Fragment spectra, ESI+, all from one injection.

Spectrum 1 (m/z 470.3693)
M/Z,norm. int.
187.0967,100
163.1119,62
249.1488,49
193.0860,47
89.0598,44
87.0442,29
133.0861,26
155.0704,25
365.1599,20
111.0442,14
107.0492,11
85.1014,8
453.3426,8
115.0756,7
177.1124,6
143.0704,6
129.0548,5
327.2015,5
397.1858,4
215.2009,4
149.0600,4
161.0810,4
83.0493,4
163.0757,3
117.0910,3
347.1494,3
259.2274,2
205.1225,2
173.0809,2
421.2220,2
Tentatively CCCCCCCCCOCCOCCOCCOCCOCCOCCOCCO or a related isomer (C23H48O8, [M+NH4]+). Observed at 605 s.
Peaks:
453.3426 = C23H49O8+ (NH3 lost)
327.2015 = C14H31O8+
249.1488 = C15H21O3+
215.2009 = C13H27O2+
193.0860 = C11H13O3+
187.0967 = C9H15O4+
177.1124 = C8H17O4+
163.1119 = C11H15O+
155.0704 = C8H11O3+
149.0600 = C9H9O2+
143.0704 = C7H11O3+
133.0861 = C6H13O3+
129.0548 = C6H9O3+
115.0756 = C6H11O2+
111.0442 = C6H7O2+
107.0492 = C7H7O+
89.0598 = C4H9O2+
87.0442 = C4H7O2+
85.1014 = C6H13+
Chance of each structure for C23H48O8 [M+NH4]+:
0.11 CCCCCCCCCOCCOCCOCCOCCOCCOCCOCCO
0.89 something else

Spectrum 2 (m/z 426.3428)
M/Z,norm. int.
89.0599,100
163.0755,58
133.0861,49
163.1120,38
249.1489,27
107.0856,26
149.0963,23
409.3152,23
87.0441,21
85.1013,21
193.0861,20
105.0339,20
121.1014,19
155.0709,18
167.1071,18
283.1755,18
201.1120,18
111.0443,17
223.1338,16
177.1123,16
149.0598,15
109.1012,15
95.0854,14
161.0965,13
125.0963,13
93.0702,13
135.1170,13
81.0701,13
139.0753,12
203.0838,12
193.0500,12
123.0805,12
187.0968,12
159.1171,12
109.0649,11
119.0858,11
Tentatively CCCCCCCCCOCCOCCOCCOCCOCCOCCO (C21H44O7, [M+NH4]+). This scan alone may not settle the call. Observed at 607 s.
Peaks:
409.3152 = C21H45O7+ (NH3 lost)
283.1755 = C12H27O7+
223.1338 = C13H19O3+
201.1120 = C10H17O4+
187.0968 = C9H15O4+
177.1123 = C8H17O4+
167.1071 = C10H15O2+
163.1120 = C11H15O+
163.0755 = C10H11O2+
161.0965 = C11H13O+
159.1171 = C12H15+
155.0709 = C8H11O3+
149.0963 = C10H13O+
149.0598 = C9H9O2+
139.0753 = C8H11O2+
135.1170 = C10H15+
133.0861 = C6H13O3+
125.0963 = C8H13O+
123.0805 = C8H11O+
121.1014 = C9H13+
119.0858 = C9H11+
111.0443 = C6H7O2+
109.1012 = C8H13+
109.0649 = C7H9O+
107.0856 = C8H11+
105.0339 = C7H5O+
95.0854 = C7H11+
93.0702 = C7H9+
89.0599 = C4H9O2+
87.0441 = C4H7O2+
85.1013 = C6H13+
81.0701 = C6H9+
Chance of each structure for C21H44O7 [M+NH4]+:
0.60 CCCCCCCCCOCCOCCOCCOCCOCCOCCO
0.40 something else

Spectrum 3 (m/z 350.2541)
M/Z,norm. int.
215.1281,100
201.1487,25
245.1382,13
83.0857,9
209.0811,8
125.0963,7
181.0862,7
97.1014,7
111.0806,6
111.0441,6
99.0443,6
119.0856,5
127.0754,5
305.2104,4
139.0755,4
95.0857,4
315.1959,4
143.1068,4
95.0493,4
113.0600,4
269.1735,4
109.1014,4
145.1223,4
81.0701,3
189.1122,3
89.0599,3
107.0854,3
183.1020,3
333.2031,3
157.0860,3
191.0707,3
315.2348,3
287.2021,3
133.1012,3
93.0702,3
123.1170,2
Ion formula probably C17H36NO6+. Much of the strong signal is not assigned to this ion. Observed at 608 s.

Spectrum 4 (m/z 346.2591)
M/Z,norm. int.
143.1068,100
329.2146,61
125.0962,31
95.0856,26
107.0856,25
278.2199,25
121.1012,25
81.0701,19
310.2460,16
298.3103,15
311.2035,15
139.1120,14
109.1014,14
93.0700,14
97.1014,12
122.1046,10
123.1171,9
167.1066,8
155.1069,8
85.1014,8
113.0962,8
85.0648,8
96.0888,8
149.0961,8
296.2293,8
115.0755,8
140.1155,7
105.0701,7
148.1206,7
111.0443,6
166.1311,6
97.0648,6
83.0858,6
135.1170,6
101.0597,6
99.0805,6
C18H36NO5+; most likely C18H32O5 as [M+NH4]+. No structure assigned. This scan alone may not settle the call. Observed at 608 s.
Peaks:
167.1066 = C10H15O2+
155.1069 = C9H15O2+
149.0961 = C10H13O+
143.1068 = C8H15O2+
139.1120 = C9H15O+
135.1170 = C10H15+
125.0962 = C8H13O+
123.1171 = C9H15+
121.1012 = C9H13+
115.0755 = C6H11O2+
113.0962 = C7H13O+
111.0443 = C6H7O2+
109.1014 = C8H13+
107.0856 = C8H11+
105.0701 = C8H9+
101.0597 = C5H9O2+
99.0805 = C6H11O+
97.1014 = C7H13+
97.0648 = C6H9O+
95.0856 = C7H11+
93.0700 = C7H9+
85.1014 = C6H13+
85.0648 = C5H9O+
83.0858 = C6H11+
81.0701 = C6H9+

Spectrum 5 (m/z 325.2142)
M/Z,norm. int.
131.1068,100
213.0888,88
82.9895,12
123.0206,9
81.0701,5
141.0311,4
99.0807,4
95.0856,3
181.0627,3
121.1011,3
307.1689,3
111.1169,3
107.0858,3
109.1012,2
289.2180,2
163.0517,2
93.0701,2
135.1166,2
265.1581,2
Ion formula probably C15H34O5P+. Observed at 608 s.
Peaks:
213.0888 = C7H18O5P+
131.1068 = C7H15O2+
123.0206 = C3H8O3P+
82.9895 = H4O3P+
81.0701 = C6H9+

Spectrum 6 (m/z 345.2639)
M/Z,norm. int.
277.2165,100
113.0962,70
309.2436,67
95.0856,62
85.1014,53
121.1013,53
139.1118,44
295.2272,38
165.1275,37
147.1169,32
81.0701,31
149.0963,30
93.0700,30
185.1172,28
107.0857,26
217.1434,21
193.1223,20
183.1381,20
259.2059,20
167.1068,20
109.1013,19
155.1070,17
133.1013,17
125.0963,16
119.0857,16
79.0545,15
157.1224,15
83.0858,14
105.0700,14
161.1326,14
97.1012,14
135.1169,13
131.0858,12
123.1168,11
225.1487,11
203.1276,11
A weak lead: FA 18:1;O3 methyl ester, C19H36O5, [M+H]+. Observed at 610 s.
Peaks:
309.2436 = C19H33O3+ (2 H2O lost)
295.2272 = C18H31O3+ (CH6O2 lost)
277.2165 = C18H29O2+ (CH8O3 lost)
259.2059 = C18H27O+ (CH10O4 lost)
217.1434 = C11H21O4+
203.1276 = C10H19O4+
185.1172 = C10H17O3+
183.1381 = C11H19O2+
167.1068 = C10H15O2+
165.1275 = C11H17O+
161.1326 = C12H17+
157.1224 = C9H17O2+
155.1070 = C9H15O2+
149.0963 = C10H13O+
147.1169 = C11H15+
139.1118 = C9H15O+
135.1169 = C10H15+
133.1013 = C10H13+
131.0858 = C10H11+
125.0963 = C8H13O+
123.1168 = C9H15+
121.1013 = C9H13+
119.0857 = C9H11+
113.0962 = C7H13O+
109.1013 = C8H13+
107.0857 = C8H11+
105.0700 = C8H9+
97.1012 = C7H13+
95.0856 = C7H11+
93.0700 = C7H9+
85.1014 = C6H13+
83.0858 = C6H11+
81.0701 = C6H9+
79.0545 = C6H7+

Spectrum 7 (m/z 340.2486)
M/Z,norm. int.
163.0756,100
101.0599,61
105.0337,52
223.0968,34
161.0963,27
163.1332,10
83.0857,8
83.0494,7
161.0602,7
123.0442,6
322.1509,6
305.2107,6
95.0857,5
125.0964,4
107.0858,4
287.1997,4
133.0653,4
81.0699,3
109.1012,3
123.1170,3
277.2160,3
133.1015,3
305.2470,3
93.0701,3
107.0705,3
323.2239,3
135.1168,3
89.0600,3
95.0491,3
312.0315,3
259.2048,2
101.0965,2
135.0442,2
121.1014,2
C19H34NO4+; most likely C19H30O4 as [M+NH4]+. No structure assigned. Observed at 611 s.
Peaks:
305.2107 = C19H29O3+ (H2O + NH3 lost)
163.1332 = C8H19O3+
163.0756 = C10H11O2+
161.0963 = C11H13O+
161.0602 = C10H9O2+
125.0964 = C8H13O+
123.0442 = C7H7O2+
107.0858 = C8H11+
105.0337 = C7H5O+
101.0599 = C5H9O2+
95.0857 = C7H11+
83.0857 = C6H11+
83.0494 = C5H7O+

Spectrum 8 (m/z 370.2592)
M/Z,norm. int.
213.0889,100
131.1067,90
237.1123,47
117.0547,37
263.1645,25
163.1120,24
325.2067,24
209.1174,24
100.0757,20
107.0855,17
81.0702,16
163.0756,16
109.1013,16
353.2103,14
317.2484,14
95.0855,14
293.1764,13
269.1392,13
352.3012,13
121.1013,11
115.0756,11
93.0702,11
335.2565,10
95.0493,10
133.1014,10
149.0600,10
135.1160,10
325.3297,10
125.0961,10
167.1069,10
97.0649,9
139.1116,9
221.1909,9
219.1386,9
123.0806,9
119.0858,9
Ion formula probably C20H36NO5+. Observed at 611 s.
Peaks:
269.1392 = C14H21O5+
221.1909 = C15H25O+
209.1174 = C12H17O3+
167.1069 = C10H15O2+
163.1120 = C11H15O+
163.0756 = C10H11O2+
149.0600 = C9H9O2+
139.1116 = C9H15O+
135.1160 = C10H15+
133.1014 = C10H13+
131.1067 = C7H15O2+
125.0961 = C8H13O+
123.0806 = C8H11O+
121.1013 = C9H13+
119.0858 = C9H11+
117.0547 = C5H9O3+
115.0756 = C6H11O2+
109.1013 = C8H13+
107.0855 = C8H11+
97.0649 = C6H9O+
95.0855 = C7H11+
95.0493 = C6H7O+
93.0702 = C7H9+
81.0702 = C6H9+

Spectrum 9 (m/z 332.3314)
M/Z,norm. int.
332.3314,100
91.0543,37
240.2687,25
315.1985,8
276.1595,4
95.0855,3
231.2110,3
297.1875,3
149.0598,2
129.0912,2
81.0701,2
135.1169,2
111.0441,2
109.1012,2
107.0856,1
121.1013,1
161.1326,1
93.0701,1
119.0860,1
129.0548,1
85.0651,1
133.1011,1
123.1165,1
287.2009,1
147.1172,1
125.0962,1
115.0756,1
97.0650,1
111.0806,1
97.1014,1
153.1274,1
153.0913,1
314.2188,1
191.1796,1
[M]+ of C23H42N; probably Benzyl-dimethyl-tetradecylammonium, CCCCCCCCCCCCCC[N+](C)(C)Cc1ccccc1 or a near isomer. Observed at 612 s.
Peaks:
332.3314 = precursor
240.2687 = C16H34N+ (C7H8 lost)
231.2110 = C17H27+
135.1169 = C10H15+
109.1012 = C8H13+
107.0856 = C8H11+
95.0855 = C7H11+
91.0543 = C7H7+
81.0701 = C6H9+
Chance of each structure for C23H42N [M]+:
0.89 Benzyl-dimethyl-tetradecylammonium, CCCCCCCCCCCCCC[N+](C)(C)Cc1ccccc1
0.11 something else

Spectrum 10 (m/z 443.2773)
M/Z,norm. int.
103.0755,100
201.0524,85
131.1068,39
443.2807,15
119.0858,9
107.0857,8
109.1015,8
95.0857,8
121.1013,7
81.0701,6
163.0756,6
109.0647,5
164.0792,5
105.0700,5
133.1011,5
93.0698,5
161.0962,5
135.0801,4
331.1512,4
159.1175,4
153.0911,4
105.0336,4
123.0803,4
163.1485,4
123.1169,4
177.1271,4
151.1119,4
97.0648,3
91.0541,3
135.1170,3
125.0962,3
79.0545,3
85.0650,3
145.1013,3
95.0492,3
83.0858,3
Ion formula probably C20H44O8P+. Observed at 615 s.
Peaks:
443.2807 = precursor
331.1512 = C12H28O8P+
201.0524 = C5H14O6P+
163.0756 = C10H11O2+
161.0962 = C11H13O+
159.1175 = C12H15+
153.0911 = C9H13O2+
135.0801 = C9H11O+
133.1011 = C10H13+
131.1068 = C7H15O2+
121.1013 = C9H13+
119.0858 = C9H11+
109.1015 = C8H13+
109.0647 = C7H9O+
107.0857 = C8H11+
105.0700 = C8H9+
103.0755 = C5H11O2+
95.0857 = C7H11+
93.0698 = C7H9+
81.0701 = C6H9+

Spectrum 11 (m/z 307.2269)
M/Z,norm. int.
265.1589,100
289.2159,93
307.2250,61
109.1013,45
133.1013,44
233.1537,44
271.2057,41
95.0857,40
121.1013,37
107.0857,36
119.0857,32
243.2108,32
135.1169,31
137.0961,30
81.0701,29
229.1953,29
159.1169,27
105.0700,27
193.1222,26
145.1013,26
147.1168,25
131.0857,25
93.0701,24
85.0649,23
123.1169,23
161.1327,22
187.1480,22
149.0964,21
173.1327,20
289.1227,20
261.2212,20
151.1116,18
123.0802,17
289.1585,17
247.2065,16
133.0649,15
Mass differences fit H2O to 289.2159, 2 H2O to 271.2057, CH2O2 to 261.2212, CH2O2 + H2O to 243.2108. Fragments with one fitting formula: 173.1327 C13H17+, 161.1327 C12H17+, 159.1169 C12H15+, 151.1116 C10H15O+, 149.0964 C10H13O+, 147.1168 C11H15+, 145.1013 C11H13+, 137.0961 C9H13O+, 135.1169 C10H15+, 133.1013 C10H13+, 131.0857 C10H11+, 123.1169 C9H15+, 123.0802 C8H11O+, 121.1013 C9H13+, 119.0857 C9H11+, 109.1013 C8H13+, 107.0857 C8H11+, 105.0700 C8H9+, 95.0857 C7H11+, 93.0701 C7H9+, 85.0649 C5H9O+, 81.0701 C6H9+. No confident formula. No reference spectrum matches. Observed at 615 s.

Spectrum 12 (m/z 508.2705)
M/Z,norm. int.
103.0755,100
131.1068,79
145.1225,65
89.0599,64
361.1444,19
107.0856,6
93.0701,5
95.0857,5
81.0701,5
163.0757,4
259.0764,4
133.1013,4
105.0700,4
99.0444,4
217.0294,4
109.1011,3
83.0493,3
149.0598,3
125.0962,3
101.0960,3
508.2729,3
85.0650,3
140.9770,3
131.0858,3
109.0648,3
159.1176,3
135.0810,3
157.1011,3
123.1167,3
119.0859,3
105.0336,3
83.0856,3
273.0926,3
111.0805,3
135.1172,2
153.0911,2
Tentative formulas, best first: C30H38NO6+, score 0.56. If C30H38NO6+: assigned ions: 361.1444 C23H21O4+, 259.0764 C18H11O2+, 163.0757 C10H11O2+, 145.1225 C8H17O2+, 131.1068 C7H15O2+, 107.0856 C8H11+, 103.0755 C5H11O2+, 95.0857 C7H11+, 93.0701 C7H9+, 81.0701 C6H9+. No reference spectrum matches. Observed at 616 s.

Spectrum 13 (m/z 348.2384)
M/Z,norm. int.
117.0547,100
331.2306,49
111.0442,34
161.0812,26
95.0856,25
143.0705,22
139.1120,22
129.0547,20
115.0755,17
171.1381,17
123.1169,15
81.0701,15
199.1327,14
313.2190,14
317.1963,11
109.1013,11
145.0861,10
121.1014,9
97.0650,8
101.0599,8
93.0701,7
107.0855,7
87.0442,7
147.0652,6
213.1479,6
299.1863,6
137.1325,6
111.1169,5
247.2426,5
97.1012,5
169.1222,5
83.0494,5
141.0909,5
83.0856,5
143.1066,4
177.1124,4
Ion formula probably C17H34NO6+. Observed at 616 s.
Peaks:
317.1963 = C16H29O6+ (CH5N lost)
299.1863 = C16H27O5+ (CH7NO lost)
213.1479 = C12H21O3+
199.1327 = C11H19O3+
177.1124 = C8H17O4+
171.1381 = C10H19O2+
169.1222 = C10H17O2+
161.0812 = C7H13O4+
147.0652 = C6H11O4+
145.0861 = C7H13O3+
143.1066 = C8H15O2+
143.0705 = C7H11O3+
141.0909 = C8H13O2+
139.1120 = C9H15O+
137.1325 = C10H17+
129.0547 = C6H9O3+
123.1169 = C9H15+
121.1014 = C9H13+
117.0547 = C5H9O3+
115.0755 = C6H11O2+
111.1169 = C8H15+
111.0442 = C6H7O2+
109.1013 = C8H13+
107.0855 = C8H11+
101.0599 = C5H9O2+
97.1012 = C7H13+
97.0650 = C6H9O+
95.0856 = C7H11+
93.0701 = C7H9+
87.0442 = C4H7O2+
83.0856 = C6H11+
83.0494 = C5H7O+
81.0701 = C6H9+

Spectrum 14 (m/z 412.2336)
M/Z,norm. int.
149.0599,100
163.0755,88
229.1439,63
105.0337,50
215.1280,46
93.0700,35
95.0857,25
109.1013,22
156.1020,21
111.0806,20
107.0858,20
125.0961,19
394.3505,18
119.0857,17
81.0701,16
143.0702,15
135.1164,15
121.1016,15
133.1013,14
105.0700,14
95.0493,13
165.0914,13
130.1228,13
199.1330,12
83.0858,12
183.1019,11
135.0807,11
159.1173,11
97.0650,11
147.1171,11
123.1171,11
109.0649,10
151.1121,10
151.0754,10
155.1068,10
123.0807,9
Ion formula probably C21H34NO7+. Observed at 618 s.
Peaks:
229.1439 = C12H21O4+
215.1280 = C11H19O4+
199.1330 = C11H19O3+
183.1019 = C10H15O3+
165.0914 = C10H13O2+
163.0755 = C10H11O2+
159.1173 = C12H15+
156.1020 = C8H14NO2+
155.1068 = C9H15O2+
151.1121 = C10H15O+
151.0754 = C9H11O2+
149.0599 = C9H9O2+
147.1171 = C11H15+
143.0702 = C7H11O3+
135.1164 = C10H15+
135.0807 = C9H11O+
133.1013 = C10H13+
125.0961 = C8H13O+
123.1171 = C9H15+
123.0807 = C8H11O+
121.1016 = C9H13+
119.0857 = C9H11+
111.0806 = C7H11O+
109.1013 = C8H13+
109.0649 = C7H9O+
107.0858 = C8H11+
105.0700 = C8H9+
105.0337 = C7H5O+
97.0650 = C6H9O+
95.0857 = C7H11+
95.0493 = C6H7O+
93.0700 = C7H9+
83.0858 = C6H11+
81.0701 = C6H9+

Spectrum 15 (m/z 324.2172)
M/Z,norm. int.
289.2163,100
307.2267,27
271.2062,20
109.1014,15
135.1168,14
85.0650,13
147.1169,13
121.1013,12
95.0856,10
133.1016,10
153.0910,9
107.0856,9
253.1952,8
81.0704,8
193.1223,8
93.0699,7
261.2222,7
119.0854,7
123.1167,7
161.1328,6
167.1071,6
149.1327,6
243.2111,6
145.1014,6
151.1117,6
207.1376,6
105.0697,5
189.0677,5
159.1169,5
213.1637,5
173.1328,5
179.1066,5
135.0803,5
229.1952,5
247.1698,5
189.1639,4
Ion formula probably C18H30NO4+. The call may need more than this one scan. Much of the strong signal is not assigned to this ion. Observed at 620 s.

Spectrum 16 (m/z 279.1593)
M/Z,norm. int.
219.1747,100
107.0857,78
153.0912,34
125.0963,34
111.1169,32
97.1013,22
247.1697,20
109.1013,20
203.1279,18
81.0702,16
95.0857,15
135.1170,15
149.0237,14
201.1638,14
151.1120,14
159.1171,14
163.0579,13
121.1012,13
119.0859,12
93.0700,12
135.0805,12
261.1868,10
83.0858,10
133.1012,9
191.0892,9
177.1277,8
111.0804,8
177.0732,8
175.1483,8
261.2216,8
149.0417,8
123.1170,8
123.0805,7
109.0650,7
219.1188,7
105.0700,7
Tentatively 1-O-methyl 9-O-phenyl nonanedioate, COC(=O)CCCCCCCC(=O)Oc1ccccc1 or a related isomer (C16H22O4, [M+H]+). Observed at 620 s.
Peaks:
203.1279 = C10H19O4+ (C6H4 lost)
201.1638 = C15H21+ (CH2O4 lost)
177.1277 = C12H17O+
175.1483 = C13H19+
159.1171 = C12H15+
153.0912 = C9H13O2+
151.1120 = C10H15O+
149.0237 = C8H5O3+
135.1170 = C10H15+
135.0805 = C9H11O+
133.1012 = C10H13+
125.0963 = C8H13O+
123.1170 = C9H15+
123.0805 = C8H11O+
121.1012 = C9H13+
119.0859 = C9H11+
111.1169 = C8H15+
111.0804 = C7H11O+
109.1013 = C8H13+
109.0650 = C7H9O+
107.0857 = C8H11+
105.0700 = C8H9+
97.1013 = C7H13+
95.0857 = C7H11+
93.0700 = C7H9+
83.0858 = C6H11+
81.0702 = C6H9+
Chance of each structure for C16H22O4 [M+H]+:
0.30 1-O-methyl 9-O-phenyl nonanedioate, COC(=O)CCCCCCCC(=O)Oc1ccccc1
0.70 something else

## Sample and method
Source given for the study: environmental samples
Instrument: Q Exactive
Study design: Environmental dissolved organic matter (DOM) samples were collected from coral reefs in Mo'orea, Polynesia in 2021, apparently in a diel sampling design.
Setting: coral reef
Material: reef water dissolved organic matter
Study: Moorea2021 Diel PearlJam Recharge
